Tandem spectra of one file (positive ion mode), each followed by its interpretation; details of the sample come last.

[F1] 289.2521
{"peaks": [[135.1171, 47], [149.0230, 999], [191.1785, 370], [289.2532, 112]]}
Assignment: Composition C20H33O+; not identified further. A better scan would help confirm this. Some main peaks are unassigned, so the spectrum may be mixed. tR 2.1 min.

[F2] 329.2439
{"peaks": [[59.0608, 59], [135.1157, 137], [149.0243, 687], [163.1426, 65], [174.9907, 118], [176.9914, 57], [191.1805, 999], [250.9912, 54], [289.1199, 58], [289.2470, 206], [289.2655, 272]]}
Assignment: Small ions: 163.1426 C7H19N2O2+, 59.0608 C2H7N2+. No formula scored well. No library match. tR 2.1 min.

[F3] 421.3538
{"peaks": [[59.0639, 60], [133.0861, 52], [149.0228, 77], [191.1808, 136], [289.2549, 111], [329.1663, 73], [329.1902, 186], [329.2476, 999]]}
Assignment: Ion formula probably C23H49O6+. A better scan would help confirm this. Some main peaks are unassigned, so the spectrum may be mixed. tR 2.1 min.

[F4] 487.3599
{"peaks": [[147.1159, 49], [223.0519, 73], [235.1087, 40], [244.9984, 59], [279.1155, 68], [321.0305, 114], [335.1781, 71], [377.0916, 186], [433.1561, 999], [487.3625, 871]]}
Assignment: Composition C25H52NaO7+; not identified further. Another ion of the same compound would help confirm this. Some main peaks are unassigned, so the spectrum may be mixed. tR 2.1 min.

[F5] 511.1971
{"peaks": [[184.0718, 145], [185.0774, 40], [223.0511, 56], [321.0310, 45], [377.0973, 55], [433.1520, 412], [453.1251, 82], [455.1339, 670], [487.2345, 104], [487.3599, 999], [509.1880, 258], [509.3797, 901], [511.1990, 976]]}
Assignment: Ion formula probably C23H38NaO7P2+. Another ion of the same compound would help confirm this. tR 2.1 min.

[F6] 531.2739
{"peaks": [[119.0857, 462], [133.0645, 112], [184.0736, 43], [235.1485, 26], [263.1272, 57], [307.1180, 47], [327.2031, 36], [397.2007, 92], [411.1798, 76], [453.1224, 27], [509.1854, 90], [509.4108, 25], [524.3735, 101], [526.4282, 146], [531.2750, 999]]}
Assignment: Ion formula probably C33H39O6+. Another ion of the same compound would help confirm this. Confidence 0.87. tR 2.1 min.
Assigned peaks: 531.2750: precursor; 411.1798: C24H27O6+; 397.2007: C24H29O5+; 307.1180: C16H19O6+; 263.1272: C15H19O4+; 235.1485: C18H19+; 133.0645: C9H9O+; 119.0857: C9H11+

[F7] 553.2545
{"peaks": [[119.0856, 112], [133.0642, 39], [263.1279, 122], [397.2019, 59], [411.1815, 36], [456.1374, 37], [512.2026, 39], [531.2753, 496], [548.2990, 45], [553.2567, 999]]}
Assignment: Ion formula probably C33H38NaO6+. Another ion of the same compound would help confirm this. tR 2.1 min.

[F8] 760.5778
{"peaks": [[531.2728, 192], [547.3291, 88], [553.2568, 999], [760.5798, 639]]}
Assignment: Ion formula probably C38H82NO13+. A better scan would help confirm this. Some main peaks are unassigned, so the spectrum may be mixed. tR 2.1 min.

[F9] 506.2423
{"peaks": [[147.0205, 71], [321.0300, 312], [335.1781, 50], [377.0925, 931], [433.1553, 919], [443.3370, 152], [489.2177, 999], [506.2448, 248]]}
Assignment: Ion C23H42NO7P2+, likely [M+NH4]+ of C23H38O7P2; structure open. Confidence 0.81. tR 2.1 min.
Chance of each structure for C23H38O7P2 [M+NH4]+: CC(C)(C)c1cc(C(C)(C)C)c(OP2OCC3(CO2)COP(=O)(O)OC3)c(C(C)(C)C)c1 (in silico) (0.18); none of these (0.82)
Assigned peaks: 506.2448: precursor; 489.2177: C23H39O7P2+ loss of NH3; 433.1553: C19H31O7P2+ loss of C4H11N; 377.0925: C15H23O7P2+; 335.1781: C19H28O3P+; 321.0300: C11H15O7P2+; 147.0205: C5H8O3P+

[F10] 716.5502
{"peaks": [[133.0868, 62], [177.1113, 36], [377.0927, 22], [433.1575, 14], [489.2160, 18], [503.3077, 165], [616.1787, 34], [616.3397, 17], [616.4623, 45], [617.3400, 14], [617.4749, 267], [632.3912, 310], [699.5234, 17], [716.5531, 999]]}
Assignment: Ion formula probably C36H78NO12+. A better scan would help confirm this. tR 2.2 min.

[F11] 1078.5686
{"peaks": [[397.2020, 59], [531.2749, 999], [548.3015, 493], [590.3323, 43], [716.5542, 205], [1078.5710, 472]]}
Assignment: Ion formula probably C66H80NO12+. Another ion of the same compound would help confirm this. Some main peaks are unassigned, so the spectrum may be mixed. tR 2.2 min.

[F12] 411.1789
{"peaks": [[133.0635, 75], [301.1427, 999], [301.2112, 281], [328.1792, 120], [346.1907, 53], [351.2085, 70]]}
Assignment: Ion formula probably C22H28NaO6+. Confidence 0.67. tR 2.2 min.

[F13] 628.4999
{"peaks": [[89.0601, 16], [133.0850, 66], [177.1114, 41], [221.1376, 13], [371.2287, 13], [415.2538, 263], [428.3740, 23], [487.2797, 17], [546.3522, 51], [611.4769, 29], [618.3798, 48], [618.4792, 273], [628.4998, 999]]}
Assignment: Ion C32H70NO10+, likely [M+NH4]+ of C32H66O10; structure open. Confidence 0.82. tR 2.2 min.
Chance of each structure for C32H66O10 [M+NH4]+: CCCCCCCCCCCCCCOCCOCCOCCOCCOCCOCCOCCOCCOCCO (0.38); CCCCCCCCCCCCC(C)OCCOCCOCCOCCOCCOCCOCCOCCOCCO (in silico) (0.04); none of these (0.58)
Assigned peaks: 611.4769: C32H67O10+ loss of NH3; 415.2538: C18H39O10+; 371.2287: C16H35O9+; 221.1376: C10H21O5+; 177.1114: C8H17O4+; 133.0850: C6H13O3+; 89.0601: C4H9O2+

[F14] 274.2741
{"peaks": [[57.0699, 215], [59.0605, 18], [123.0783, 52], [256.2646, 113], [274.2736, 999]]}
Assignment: Composition C16H36NO2+; not identified further. Confidence 1.00. tR 2.2 min.
Assigned peaks: 274.2736: precursor; 256.2646: C16H34NO+ loss of H2O; 57.0699: C4H9+

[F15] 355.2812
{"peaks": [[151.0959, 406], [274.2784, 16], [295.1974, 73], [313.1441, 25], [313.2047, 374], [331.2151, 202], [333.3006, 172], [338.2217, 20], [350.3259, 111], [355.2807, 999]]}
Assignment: Ion formula probably C19H40NaO4+. tR 2.3 min.

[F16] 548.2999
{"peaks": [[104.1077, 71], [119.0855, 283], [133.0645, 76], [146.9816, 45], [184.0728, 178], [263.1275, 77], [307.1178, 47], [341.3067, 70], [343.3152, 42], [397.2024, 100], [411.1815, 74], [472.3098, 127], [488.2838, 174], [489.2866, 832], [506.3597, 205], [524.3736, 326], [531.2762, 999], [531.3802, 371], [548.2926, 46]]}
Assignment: Small ions: 119.0855 C9H11+, 104.1077 C5H14NO+. No formula scored well. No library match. tR 2.3 min.

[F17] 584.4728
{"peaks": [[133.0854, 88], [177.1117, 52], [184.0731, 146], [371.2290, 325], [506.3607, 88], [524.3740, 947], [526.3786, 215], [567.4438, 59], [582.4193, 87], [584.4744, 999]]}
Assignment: Ion C30H66NO9+, likely [M+NH4]+ of C30H62O9; structure open. tR 2.3 min.

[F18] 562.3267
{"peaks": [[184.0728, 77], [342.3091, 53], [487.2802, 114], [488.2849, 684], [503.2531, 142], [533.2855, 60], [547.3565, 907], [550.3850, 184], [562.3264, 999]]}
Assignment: Ion formula probably C26H54KNO7P+. Some main peaks are unassigned, so the spectrum may be mixed. tR 2.3 min.

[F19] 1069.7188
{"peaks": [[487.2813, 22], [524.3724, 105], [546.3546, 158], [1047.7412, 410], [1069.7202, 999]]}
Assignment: Ion formula probably C52H108N2NaO14P2+. tR 2.3 min.

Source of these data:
Sample: run type: pooled QC; method: QTOF positive mode
Title: Metabolomics Workbench ST000681 - GNPS - Retinal tissue knockout to study efflux of cholesterol (AGCA1/G1 double KO - TY and LysM cre)
Keywords: Metabolomics Workbench, ST000681, MS analysis
